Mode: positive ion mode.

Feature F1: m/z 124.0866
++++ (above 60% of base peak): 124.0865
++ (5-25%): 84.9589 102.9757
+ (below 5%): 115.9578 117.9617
Tentative composition C6H10N3+. RT = 7.4 min

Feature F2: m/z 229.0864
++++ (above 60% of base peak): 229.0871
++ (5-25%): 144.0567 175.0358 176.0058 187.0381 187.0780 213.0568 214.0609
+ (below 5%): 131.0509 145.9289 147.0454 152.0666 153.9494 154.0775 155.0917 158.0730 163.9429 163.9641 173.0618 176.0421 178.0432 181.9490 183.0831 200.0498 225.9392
Composition C14H13O3+; not identified further. RT = 7.6 min

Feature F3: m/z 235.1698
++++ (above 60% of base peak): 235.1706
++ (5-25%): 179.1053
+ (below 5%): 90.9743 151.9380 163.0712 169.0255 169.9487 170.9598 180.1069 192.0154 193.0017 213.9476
Tentative composition C15H23O2+. RT = 7.1 min

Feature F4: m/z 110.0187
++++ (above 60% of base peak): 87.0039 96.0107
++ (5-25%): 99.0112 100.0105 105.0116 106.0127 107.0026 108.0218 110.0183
Likely magnesium adduct ion: MgC2H7O2Na+. A better scan would help confirm this. Estimated probability 0.80. RT = 7.1 min

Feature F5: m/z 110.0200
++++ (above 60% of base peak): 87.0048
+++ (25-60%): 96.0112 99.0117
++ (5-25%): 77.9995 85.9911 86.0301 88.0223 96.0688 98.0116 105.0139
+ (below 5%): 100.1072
Likely magnesium adduct ion: MgC2H7O2Na+. A better scan would help confirm this. Estimated probability 0.78. RT = 7.3 min

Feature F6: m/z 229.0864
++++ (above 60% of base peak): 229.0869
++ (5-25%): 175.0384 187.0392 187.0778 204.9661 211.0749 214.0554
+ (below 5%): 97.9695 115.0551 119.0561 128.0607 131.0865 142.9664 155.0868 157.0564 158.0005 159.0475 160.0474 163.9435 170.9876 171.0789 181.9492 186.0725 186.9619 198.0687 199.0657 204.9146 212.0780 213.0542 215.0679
Composition C14H13O3+; not identified further. RT = 7.2 min

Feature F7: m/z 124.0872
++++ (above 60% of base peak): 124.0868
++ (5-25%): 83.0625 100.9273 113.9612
Tentative composition C6H10N3+. A better scan would help confirm this. RT = 7.5 min

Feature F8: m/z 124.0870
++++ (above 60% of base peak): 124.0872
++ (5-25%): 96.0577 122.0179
Tentative composition C6H10N3+. A better scan would help confirm this. RT = 7.4 min

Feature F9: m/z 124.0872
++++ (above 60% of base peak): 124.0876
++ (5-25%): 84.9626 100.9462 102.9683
Tentative composition C6H10N3+. RT = 7.4 min

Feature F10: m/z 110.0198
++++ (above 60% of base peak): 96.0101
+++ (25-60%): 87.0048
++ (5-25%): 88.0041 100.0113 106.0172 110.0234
Likely magnesium adduct ion: MgC2H7O2Na+. A better scan would help confirm this. Estimated probability 0.80. RT = 7.4 min

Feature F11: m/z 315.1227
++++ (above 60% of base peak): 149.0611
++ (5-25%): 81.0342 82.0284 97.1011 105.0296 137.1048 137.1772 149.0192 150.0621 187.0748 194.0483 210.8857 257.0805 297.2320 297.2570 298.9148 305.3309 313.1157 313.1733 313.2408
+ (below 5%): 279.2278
Tentative composition C18H19O5+. RT = 7.2 min

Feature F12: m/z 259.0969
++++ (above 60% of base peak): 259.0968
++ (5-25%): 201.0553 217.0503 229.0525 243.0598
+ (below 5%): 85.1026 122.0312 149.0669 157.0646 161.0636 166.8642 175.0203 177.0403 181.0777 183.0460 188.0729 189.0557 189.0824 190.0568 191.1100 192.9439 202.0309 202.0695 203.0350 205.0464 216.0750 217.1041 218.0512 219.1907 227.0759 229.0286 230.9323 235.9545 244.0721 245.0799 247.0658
Composition C15H15O4+; not identified further. RT = 7.6 min

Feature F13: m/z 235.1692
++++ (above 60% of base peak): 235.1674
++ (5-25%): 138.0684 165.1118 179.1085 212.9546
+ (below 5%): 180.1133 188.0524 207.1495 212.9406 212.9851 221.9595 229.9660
Composition C15H23O2+; not identified further. A better scan would help confirm this. RT = 7.2 min

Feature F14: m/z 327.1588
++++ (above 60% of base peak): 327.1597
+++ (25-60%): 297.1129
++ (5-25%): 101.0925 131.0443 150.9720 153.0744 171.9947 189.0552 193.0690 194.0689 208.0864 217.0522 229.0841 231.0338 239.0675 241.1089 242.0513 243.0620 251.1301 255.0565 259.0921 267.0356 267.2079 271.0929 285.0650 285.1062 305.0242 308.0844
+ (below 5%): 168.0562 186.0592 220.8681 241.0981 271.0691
Ion C20H23O4+, likely [M+H]+ of C20H22O4; structure open. RT = 7.6 min

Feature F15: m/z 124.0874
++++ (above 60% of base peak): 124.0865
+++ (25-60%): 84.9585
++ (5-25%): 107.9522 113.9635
Tentative composition C6H10N3+. A better scan would help confirm this. RT = 7.5 min

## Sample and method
Source: Citrus sinensis
Acquired on: maXis 4G
Preparation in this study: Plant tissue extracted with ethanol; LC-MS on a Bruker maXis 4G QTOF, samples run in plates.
Hlb disease rating: 3
Health: Sick
Strain: Valencia
Genotype: rootstock: Swingle
Material: Budwood
Dataset: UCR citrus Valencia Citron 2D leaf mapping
